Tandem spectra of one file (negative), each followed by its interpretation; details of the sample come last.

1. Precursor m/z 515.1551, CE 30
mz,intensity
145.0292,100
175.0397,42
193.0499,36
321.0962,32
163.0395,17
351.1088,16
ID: Ion formula probably C26H27O11-. Estimated probability 0.74. The spectrum may be mixed. Elutes at 4.1 min.
Assigned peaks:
- 193.0499 C10H9O4-
- 175.0397 C10H7O3-
- 163.0395 C9H7O3-
- 145.0292 C9H5O2-

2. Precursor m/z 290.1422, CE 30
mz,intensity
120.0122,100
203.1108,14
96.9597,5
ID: C13H24NO4S-; most likely C13H25NO4S as [M-H]-. No structure assigned. Class: Carboxylic acids and derivatives. Estimated probability 0.81. Elutes at 4.1 min.
Assigned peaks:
- 203.1108 C10H19O2S-
- 120.0122 C3H6NO2S-
- 96.9597 HO4S-

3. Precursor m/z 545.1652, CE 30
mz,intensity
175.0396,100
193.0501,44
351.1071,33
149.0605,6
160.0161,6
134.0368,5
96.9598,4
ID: Ion formula probably C27H29O12-. Estimated probability 0.71. Elutes at 4.1 min.
Assigned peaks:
- 351.1071 C17H19O8-
- 193.0501 C10H9O4-
- 175.0396 C10H7O3-
- 149.0605 C9H9O2-

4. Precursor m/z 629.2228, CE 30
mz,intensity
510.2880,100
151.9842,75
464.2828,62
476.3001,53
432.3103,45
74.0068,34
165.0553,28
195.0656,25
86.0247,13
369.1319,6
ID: Composition C32H37O13-; not identified further. Another ion of the same compound would help confirm this. Much of the strong signal is not assigned to this ion. The spectrum may be mixed. Elutes at 4.2 min.

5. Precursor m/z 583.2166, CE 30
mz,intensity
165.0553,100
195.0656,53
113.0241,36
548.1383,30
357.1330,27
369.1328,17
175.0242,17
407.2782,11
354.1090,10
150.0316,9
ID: Tentatively buddlenol B, COc1cc(C(O)C(CO)Oc2c(OC)cc(C3Oc4c(OC)cc(C=CCO)cc4C3CO)cc2OC)ccc1O or a related isomer (C31H36O11, [M-H]-). This scan alone may not settle the call. Estimated probability 0.51. The spectrum may be mixed. Elutes at 4.2 min.
Possible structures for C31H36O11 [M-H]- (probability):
- buddlenol B, COc1cc(C(O)C(CO)Oc2c(OC)cc(C3Oc4c(OC)cc(C=CCO)cc4C3CO)cc2OC)ccc1O: 0.31
- Ficusesquilignan A, COc1cc(C(O)C(CO)Oc2ccc(C3OCC4C(c5cc(OC)c(O)c(OC)c5)OCC34)cc2OC)ccc1O: 0.03
- other: 0.66
Assigned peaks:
- 369.1328 C21H21O6-
- 357.1330 C20H21O6-
- 354.1090 C20H18O6-•
- 195.0656 C10H11O4-
- 175.0242 C6H7O6-
- 165.0553 C9H9O3-
- 113.0241 C5H5O3-

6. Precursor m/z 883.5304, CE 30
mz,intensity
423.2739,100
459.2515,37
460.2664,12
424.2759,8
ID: Ion formula probably C48H80ClO12-. Another ion of the same compound would help confirm this. Estimated probability 0.70. Elutes at 4.2 min.
Assigned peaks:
- 460.2664 C23H40O9-•
- 459.2515 C24H40ClO6-
- 423.2739 C24H39O6-

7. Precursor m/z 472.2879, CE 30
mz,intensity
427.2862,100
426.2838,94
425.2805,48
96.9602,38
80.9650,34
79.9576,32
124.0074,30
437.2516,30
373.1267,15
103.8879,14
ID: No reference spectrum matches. Formula: undetermined. Losses from the precursor: H2O + NH3 to 437.2516, CH2O2 to 426.2838. Elutes at 4.2 min.

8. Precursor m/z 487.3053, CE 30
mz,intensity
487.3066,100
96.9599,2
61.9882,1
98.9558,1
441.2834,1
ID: Composition C29H43O6-; not identified further. Another ion of the same compound would help confirm this. The spectrum may be mixed. Elutes at 4.3 min.

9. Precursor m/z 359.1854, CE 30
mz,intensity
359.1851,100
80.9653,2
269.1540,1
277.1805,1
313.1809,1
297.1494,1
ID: Composition C21H27O5-; not identified further. Estimated probability 0.97. Elutes at 4.3 min.
Assigned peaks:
- 359.1851 C21H27O5- precursor
- 313.1809 C20H25O3-
- 297.1494 C19H21O3-
- 277.1805 C17H25O3-
- 269.1540 C18H21O2-

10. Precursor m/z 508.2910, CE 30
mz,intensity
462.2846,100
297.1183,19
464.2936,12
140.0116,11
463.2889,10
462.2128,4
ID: Ion formula probably C27H42NO8-. Class: Steroids and steroid derivatives. Another ion of the same compound would help confirm this. Estimated probability 0.81. Elutes at 4.3 min.
Assigned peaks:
- 462.2846 C26H40NO6-
- 140.0116 C6H4O4-•

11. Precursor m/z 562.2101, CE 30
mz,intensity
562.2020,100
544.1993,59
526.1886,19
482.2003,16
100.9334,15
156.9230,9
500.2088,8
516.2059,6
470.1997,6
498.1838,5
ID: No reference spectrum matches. Tentative formulas, best first: C31H33ClN3O5-, score 0.20. Losses from the precursor: H2O to 544.1993, 2 H2O to 526.1886, CH2O2 to 516.2059. Elutes at 4.3 min.

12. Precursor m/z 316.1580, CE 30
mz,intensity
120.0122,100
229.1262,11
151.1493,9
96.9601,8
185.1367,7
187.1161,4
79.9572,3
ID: Ion formula probably C15H26NO4S-. Estimated probability 0.61. Elutes at 4.3 min.
Assigned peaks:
- 229.1262 C12H21O2S-
- 187.1161 C10H19OS-
- 185.1367 C11H21S-
- 151.1493 C11H19-
- 120.0122 C3H6NO2S-
- 96.9601 HO4S-

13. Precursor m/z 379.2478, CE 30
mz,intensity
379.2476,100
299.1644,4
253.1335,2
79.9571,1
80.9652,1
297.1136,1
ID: Ion formula probably C22H35O5-. Elutes at 4.4 min.

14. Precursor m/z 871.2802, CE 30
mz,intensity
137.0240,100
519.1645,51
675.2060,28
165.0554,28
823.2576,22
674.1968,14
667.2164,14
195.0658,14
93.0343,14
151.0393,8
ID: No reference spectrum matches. Formula: undetermined. Elutes at 4.4 min.

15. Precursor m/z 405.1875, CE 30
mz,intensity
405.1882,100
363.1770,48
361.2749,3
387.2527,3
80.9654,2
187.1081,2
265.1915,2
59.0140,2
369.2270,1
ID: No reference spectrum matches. Tentative formulas, best first: C18H33N2O4S2-, score 0.56; C17H29N2O9-, score 0.14. Losses from the precursor: C2H2O to 363.1770. The spectrum may be mixed. Elutes at 4.4 min.

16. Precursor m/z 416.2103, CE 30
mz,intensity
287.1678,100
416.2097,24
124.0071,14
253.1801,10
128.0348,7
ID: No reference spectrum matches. Tentative formulas, best first: C20H34NO6S-, score 0.86. The first would be C20H35NO6S as [M-H]-. If C20H34NO6S-: main product ions: 287.1678 C15H27O3S-, 253.1801 C15H25O3-, 128.0348 C5H6NO3-, 124.0071 C2H6NO3S-. Losses from the precursor: C5H7NO3 to 287.1678. Elutes at 4.4 min.

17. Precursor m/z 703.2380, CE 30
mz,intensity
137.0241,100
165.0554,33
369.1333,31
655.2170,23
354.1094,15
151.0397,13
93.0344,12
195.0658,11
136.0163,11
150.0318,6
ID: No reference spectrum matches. Tentative formulas, best first: C38H39O13-, score 0.87. The first would be C38H40O13 as [M-H]-. If C38H39O13-: main product ions: 655.2170 C37H35O11-, 369.1333 C21H21O6-, 195.0658 C10H11O4-, 165.0554 C9H9O3-, 151.0397 C8H7O3-, 137.0241 C7H5O3-, 93.0344 C6H5O-. Elutes at 4.5 min.

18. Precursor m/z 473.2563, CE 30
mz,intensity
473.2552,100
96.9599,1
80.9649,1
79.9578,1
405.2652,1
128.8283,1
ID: Ion formula probably C24H41O7S-. Estimated probability 0.54. Elutes at 4.5 min.
Possible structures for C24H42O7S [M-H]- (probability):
- Petromyzonol sulfate, CC(CCCOS(=O)(=O)O)C1CCC2C3C(O)CC4CC(O)CCC4(C)C3CC(O)C12C: 0.48
- other: 0.52
Assigned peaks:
- 473.2552 C24H41O7S- precursor
- 96.9599 HO4S-
- 80.9649 HO3S-

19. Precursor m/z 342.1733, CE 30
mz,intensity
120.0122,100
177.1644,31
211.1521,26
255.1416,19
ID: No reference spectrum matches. Tentative formulas, best first: C17H28NO4S-, score 0.80. The first would be C17H29NO4S as [M-H]-. If C17H28NO4S-: assigned ions: 255.1416 C14H23O2S-, 211.1521 C13H23S-, 177.1644 C13H21-, 120.0122 C3H6NO2S-. Elutes at 4.6 min.

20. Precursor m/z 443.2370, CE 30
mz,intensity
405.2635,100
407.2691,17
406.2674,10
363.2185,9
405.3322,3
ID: Ion formula probably C24H38ClO5-. The selected precursor is its M+2 isotope peak. Estimated probability 0.76. Elutes at 4.7 min.

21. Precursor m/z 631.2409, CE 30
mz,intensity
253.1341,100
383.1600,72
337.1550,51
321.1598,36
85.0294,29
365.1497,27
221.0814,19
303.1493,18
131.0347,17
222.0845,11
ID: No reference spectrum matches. Formula: undetermined. Elutes at 4.8 min.

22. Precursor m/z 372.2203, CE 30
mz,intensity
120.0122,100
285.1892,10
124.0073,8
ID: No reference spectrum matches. Tentative formulas, best first: C19H34NO4S-, score 0.86. The first would be C19H35NO4S as [M-H]-. If C19H34NO4S-: assigned ions: 285.1892 C16H29O2S-, 124.0073 C2H6NO3S-, 120.0122 C3H6NO2S-. Elutes at 5.0 min.

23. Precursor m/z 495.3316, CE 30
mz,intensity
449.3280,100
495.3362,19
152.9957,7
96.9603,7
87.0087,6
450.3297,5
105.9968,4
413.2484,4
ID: Composition C28H47O7-; not identified further. Elutes at 5.0 min.

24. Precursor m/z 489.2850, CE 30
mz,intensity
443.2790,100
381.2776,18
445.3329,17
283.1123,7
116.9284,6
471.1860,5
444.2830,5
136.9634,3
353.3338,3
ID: Ion formula probably C28H41O7-. Estimated probability 0.68. Elutes at 5.0 min.
Assigned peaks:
- 443.2790 C27H39O5-

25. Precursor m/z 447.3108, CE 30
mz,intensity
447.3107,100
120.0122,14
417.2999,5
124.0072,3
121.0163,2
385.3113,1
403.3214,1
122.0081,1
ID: Composition C27H43O5-; not identified further. This scan alone may not settle the call. Elutes at 5.1 min.

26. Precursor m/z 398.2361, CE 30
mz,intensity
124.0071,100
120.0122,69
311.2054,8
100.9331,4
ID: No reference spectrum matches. Tentative formulas, best first: C21H36NO4S-, score 0.69. The first would be C21H37NO4S as [M-H]-. If C21H36NO4S-: assigned ions: 124.0071 C2H6NO3S-, 120.0122 C3H6NO2S-. Elutes at 5.1 min.

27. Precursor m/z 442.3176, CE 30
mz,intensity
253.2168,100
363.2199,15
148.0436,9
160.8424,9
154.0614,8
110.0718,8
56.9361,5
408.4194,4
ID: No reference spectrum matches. Tentative formulas, best first: C24H44NO6-, score 0.08. Elutes at 5.2 min.

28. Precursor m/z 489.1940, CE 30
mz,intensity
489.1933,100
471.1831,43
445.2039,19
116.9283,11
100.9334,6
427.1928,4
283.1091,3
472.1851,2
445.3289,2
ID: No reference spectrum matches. Tentative formulas, best first: C26H33O7S-, score 0.24. Losses from the precursor: H2O to 471.1831, CO2 to 445.2039. Elutes at 5.3 min.

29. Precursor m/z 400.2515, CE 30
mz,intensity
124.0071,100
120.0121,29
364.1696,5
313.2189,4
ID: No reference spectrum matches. Tentative formulas, best first: C21H38NO4S-, score 0.87. The first would be C21H39NO4S as [M-H]-. If C21H38NO4S-: main product ions: 124.0071 C2H6NO3S-, 120.0121 C3H6NO2S-. The spectrum may be mixed. Elutes at 5.4 min.

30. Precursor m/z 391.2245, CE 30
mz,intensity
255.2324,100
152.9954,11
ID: C19H36O6P-; most likely C19H37O6P as [M-H]-. No structure assigned. Class: Glycerophospholipids. Estimated probability 0.83. The spectrum may be mixed. Elutes at 5.5 min.
Possible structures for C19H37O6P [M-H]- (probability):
- CPA(16:0/0:0), CCCCCCCCCCCCCCCC(=O)OCC1COP(=O)(O)O1: 0.48
- other: 0.52
Assigned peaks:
- 255.2324 C16H31O2-
- 152.9954 C3H6O5P-

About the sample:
Sample origin: Mus musculus
MS platform: Thermo Orbitrap Exploris 120
Sample: dose: 12 mg/kg; strain: C57BL/6J; extract: 80% methanol-water; treatment: sodium fluoride (gavage); time: 8 weeks; material: ileal contents
Title: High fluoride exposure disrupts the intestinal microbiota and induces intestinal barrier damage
